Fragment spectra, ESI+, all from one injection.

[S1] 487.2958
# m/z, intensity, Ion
165.0695, 8, C13H9+
263.0463, 34, 
264.0491, 4, 
296.0656, 3, 
319.1072, 24, C17H20O4P+
360.1332, 3, 
375.1709, 100, C21H28O4P+
376.1733, 20, 
428.9794, 3, 
431.2353, 70, C25H36O4P+ (loss of C4H8)
432.2408, 14, 
439.4045, 4, 
456.2440, 3, 
487.2922, 21, C29H44O4P+ (precursor)
[M+H]+ of C29H43O4P; best candidate, uncertain: CC(C)(C)c1cc2c(c(C(C)(C)C)c1)OP(=O)(O)Oc1c(cc(C(C)(C)C)cc1C(C)(C)C)C2. Confidence 0.54. RT 369 s.
Chance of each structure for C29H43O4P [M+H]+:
CC(C)(C)c1cc2c(c(C(C)(C)C)c1)OP(=O)(O)Oc1c(cc(C(C)(C)C)cc1C(C)(C)C)C2 0.54
COP1(=O)Oc2c(cc(C(C)(C)C)cc2C(C)(C)C)-c2cc(C(C)(C)C)cc(C(C)(C)C)c2O1 0.03
CC(C)(C)c1cc(C(C)(C)C)c2cc1Cc1cc(c(C(C)(C)C)cc1C(C)(C)C)OP(=O)(O)O2 0.03
not listed 0.40

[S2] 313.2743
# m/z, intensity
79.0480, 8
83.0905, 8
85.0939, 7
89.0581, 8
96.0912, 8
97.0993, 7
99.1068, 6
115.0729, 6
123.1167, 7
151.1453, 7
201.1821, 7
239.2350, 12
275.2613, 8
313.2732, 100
Best ion formula, uncertain: C19H37O3+. RT 371 s.

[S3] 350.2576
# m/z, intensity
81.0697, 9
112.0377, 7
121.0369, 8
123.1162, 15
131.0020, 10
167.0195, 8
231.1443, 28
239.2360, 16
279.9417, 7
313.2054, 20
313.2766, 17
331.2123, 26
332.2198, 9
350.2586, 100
Small ions: 123.1162 C9H15+, 81.0697 C6H9+. No confident formula. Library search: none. RT 372 s.

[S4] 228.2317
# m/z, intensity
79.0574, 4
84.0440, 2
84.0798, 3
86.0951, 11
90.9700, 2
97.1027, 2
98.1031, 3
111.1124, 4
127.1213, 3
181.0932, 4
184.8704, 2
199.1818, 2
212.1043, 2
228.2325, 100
The ion is C14H30NO+. This scan alone may not settle the call. RT 380 s.

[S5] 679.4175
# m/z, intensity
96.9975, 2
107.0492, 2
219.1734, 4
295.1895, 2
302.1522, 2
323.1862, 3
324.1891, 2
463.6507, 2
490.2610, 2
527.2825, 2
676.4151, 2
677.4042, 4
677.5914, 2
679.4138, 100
The ion is C39H60NaO8+. This ion alone may not settle the call. RT 384 s.

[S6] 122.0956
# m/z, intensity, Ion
97.0267, 17, 
105.0686, 100, C8H9+ (loss of NH3)
106.8964, 6, 
Best ion formula, uncertain: C8H12N+. Confidence 0.64. RT 384 s.

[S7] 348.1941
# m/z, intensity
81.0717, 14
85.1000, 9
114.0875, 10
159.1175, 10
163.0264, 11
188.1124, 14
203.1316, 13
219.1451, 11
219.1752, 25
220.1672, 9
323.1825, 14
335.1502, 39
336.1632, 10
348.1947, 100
Small ions: 159.1175 C12H15+, 85.1000 C6H13+. No confident formula. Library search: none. RT 384 s.

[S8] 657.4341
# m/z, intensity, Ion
107.0488, 15, C7H7O+
163.1118, 100, C11H15O+
219.1742, 36, C15H23O+
259.1662, 23, 
260.1693, 10, 
267.1231, 65, C14H19O5+
268.1210, 13, 
323.1862, 88, C18H27O5+
415.1699, 17, 
433.1794, 40, 
471.2302, 31, 
472.2280, 9, 
489.2517, 44, 
527.3047, 33, 
[M+H]+ of C39H60O8; best candidate, uncertain: CC(C)(C)c1cc(CCC(=O)OCC(CO)(CO)COC(=O)CCc2cc(C(C)(C)C)c(O)c(C(C)(C)C)c2)cc(C(C)(C)C)c1O. This scan alone may not settle the call. Confidence 0.54. RT 385 s.
Chance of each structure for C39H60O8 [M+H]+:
CC(C)(C)c1cc(CCC(=O)OCC(CO)(CO)COC(=O)CCc2cc(C(C)(C)C)c(O)c(C(C)(C)C)c2)cc(C(C)(C)C)c1O 0.54
CC(C)(C)c1cc(CCC(=O)OCC(C)(COC(=O)CCc2cc(C(C)(C)C)c(O)c(C(C)(C)C)c2)C(O)O)cc(C(C)(C)C)c1O 0.03
not listed 0.43

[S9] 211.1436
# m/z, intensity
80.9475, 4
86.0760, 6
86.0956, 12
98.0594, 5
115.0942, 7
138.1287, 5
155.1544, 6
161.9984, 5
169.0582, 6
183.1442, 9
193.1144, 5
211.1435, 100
C11H19N2O2+; most likely C11H18N2O2 as [M+H]+. No structure assigned. RT 390 s.

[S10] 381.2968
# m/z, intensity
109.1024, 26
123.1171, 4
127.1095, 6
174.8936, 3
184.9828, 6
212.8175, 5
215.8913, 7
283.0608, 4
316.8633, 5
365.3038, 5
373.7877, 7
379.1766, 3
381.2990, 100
The ion is C21H42NaO4+. This ion alone may not settle the call. RT 418 s.

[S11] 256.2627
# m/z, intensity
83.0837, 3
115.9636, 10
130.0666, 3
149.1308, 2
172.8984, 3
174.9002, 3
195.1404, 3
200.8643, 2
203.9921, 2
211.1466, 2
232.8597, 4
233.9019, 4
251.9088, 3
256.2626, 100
The ion is C16H34NO+. This scan alone may not settle the call. RT 420 s.

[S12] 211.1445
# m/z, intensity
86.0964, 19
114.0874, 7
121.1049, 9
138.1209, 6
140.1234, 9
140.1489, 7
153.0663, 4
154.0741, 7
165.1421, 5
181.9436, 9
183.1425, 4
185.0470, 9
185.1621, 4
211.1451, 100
C11H19N2O2+; most likely C11H18N2O2 as [M+H]+. No structure assigned. RT 423 s.

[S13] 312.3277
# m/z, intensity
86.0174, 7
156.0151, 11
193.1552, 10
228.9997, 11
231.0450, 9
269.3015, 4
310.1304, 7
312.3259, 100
Best ion formula, uncertain: C20H42NO+. This scan alone may not settle the call. RT 439 s.

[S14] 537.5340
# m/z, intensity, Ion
128.0508, 2, 
281.2948, 36, C18H37N2+
282.2798, 100, C18H36NO+
283.2807, 17, 
283.7418, 2, 
299.3068, 63, C18H39N2O+
300.3077, 9, 
519.5181, 3, 
537.5361, 41, C34H69N2O2+ (precursor)
[M+H]+ of C34H68N2O2; a weak lead is N-[2-(hexadecanoylamino)ethyl]hexadecanamide, CCCCCCCCCCCCCCCC(=O)NCCNC(=O)CCCCCCCCCCCCCCC or something close to it. Confidence 0.66. RT 446 s.
Chance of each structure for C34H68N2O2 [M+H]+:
N-[2-(hexadecanoylamino)ethyl]hexadecanamide, CCCCCCCCCCCCCCCC(=O)NCCNC(=O)CCCCCCCCCCCCCCC 0.66
not listed 0.34

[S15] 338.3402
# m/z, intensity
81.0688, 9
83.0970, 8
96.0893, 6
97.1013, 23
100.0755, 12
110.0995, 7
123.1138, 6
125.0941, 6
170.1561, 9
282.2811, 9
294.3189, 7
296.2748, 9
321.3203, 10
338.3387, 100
The ion is C22H44NO+. This scan alone may not settle the call. RT 463 s.

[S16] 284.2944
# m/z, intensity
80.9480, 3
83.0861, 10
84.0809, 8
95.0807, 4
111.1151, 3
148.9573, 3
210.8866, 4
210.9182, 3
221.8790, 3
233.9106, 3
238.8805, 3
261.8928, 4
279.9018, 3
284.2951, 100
C18H38NO+; most likely C18H37NO as [M+H]+. No structure assigned. RT 468 s.

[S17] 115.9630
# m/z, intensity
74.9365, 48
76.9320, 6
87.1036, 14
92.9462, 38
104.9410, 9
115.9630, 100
Likely inorganic or metal-containing ion. This scan alone may not settle the call. Confidence 0.52. RT 472 s.

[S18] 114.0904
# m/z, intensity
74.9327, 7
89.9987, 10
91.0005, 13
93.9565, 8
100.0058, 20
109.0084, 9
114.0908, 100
Best ion formula, uncertain: C6H12NO+. This scan alone may not settle the call. RT 484 s.

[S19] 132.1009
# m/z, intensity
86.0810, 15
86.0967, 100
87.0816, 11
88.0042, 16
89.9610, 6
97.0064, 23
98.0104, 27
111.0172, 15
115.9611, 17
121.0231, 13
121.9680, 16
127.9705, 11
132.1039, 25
The ion is C6H14NO2+. This scan alone may not settle the call. Some main peaks are unassigned, so the spectrum may be mixed. RT 489 s.

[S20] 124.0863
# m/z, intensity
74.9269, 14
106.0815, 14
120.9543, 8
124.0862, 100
Best ion formula, uncertain: C6H10N3+. RT 493 s.

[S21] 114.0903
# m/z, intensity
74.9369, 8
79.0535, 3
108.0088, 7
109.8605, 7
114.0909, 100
The ion is C6H12NO+. This scan alone may not settle the call. RT 518 s.

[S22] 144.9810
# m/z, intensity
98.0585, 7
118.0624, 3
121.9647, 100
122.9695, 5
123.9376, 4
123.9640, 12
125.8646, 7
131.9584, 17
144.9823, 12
Likely inorganic or metal-containing ion. Confidence 0.80. RT 521 s.

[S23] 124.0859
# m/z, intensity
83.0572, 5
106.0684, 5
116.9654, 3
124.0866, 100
Best ion formula, uncertain: C6H10N3+. This scan alone may not settle the call. RT 524 s.

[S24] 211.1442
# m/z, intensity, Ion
85.0286, 7, C4H5O2+
86.0952, 14, C5H12N+
98.0633, 9, 
107.0494, 6, C7H7O+
114.0912, 20, C6H12NO+ (loss of C5H7NO)
123.0555, 8, C6H7N2O+ (loss of C5H12O)
123.0834, 7, 
135.1186, 7, 
142.1231, 7, C8H16NO+ (loss of C3H3NO)
151.1530, 6, 
183.1430, 9, 
185.1651, 7, 
211.1431, 100, C11H19N2O2+ (precursor)
[M+H]+ of C11H18N2O2; a weak lead is Cyclo(proline-leucine), CC(C)CC1NC(=O)C2CCCN2C1=O or something close to it. Confidence 0.63. RT 551 s.
Chance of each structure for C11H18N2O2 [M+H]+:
Cyclo(proline-leucine), CC(C)CC1NC(=O)C2CCCN2C1=O 0.43
CCCCC1NC(=O)C2CCCN2C1=O 0.03
not listed 0.54

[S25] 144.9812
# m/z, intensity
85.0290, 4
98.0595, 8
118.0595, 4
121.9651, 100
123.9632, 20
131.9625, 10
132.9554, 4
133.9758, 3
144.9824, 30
Likely inorganic or metal-containing ion. Confidence 0.80. RT 554 s.

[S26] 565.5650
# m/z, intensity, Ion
281.2953, 34, C18H37N2+
282.2779, 94, C18H36NO+
283.2814, 18, 
284.2823, 3, 
299.3046, 43, C18H39N2O+
300.3066, 9, 
309.3259, 24, C20H41N2+
310.3098, 100, C20H40NO+
311.3120, 18, 
327.3361, 42, C20H43N2O+
328.3410, 11, 
329.3413, 3, 
547.5486, 6, 
565.5645, 86, C36H73N2O2+ (precursor)
Likely N-[2-(hexadecanoylamino)ethyl]octadecanamide, CCCCCCCCCCCCCCCCCC(=O)NCCNC(=O)CCCCCCCCCCCCCCC or a close isomer (C36H72N2O2, [M+H]+). Likely class: Fatty Acyls. Confidence 0.73. RT 573 s.
Chance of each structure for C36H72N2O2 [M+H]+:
N-[2-(hexadecanoylamino)ethyl]octadecanamide, CCCCCCCCCCCCCCCCCC(=O)NCCNC(=O)CCCCCCCCCCCCCCC 0.73
not listed 0.27

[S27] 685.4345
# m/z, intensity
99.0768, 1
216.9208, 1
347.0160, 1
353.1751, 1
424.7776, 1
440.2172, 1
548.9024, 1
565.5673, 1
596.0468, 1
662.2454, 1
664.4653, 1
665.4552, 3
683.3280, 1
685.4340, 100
Best ion formula, uncertain: C42H63NaO4P+. This scan alone may not settle the call. RT 573 s.

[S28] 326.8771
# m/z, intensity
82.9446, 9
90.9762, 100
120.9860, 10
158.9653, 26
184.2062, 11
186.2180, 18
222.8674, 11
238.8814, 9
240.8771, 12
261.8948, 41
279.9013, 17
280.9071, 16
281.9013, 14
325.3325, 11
Probably not a sample metabolite as such: salt cluster ion, C2H4O4Cl2F3Na3K+. This scan alone may not settle the call. Confidence 0.94. RT 587 s.

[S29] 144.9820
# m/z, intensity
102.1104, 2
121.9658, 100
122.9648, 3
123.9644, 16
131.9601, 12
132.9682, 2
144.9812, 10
Likely inorganic or metal-containing ion. Confidence 0.80. RT 588 s.

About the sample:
Source given for the study: Homo sapiens
Instrument: maXis
Setting: anaerobic
Medium: reinforced clostridial medium
Method: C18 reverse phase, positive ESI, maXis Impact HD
Strain: Propionibacterium acnes HL036PA2
Material: culture supernatant
Extract: SPE, 100% methanol elution
Study: HMP cultures full set
Keywords: bacteria, cultures, gut
MassIVE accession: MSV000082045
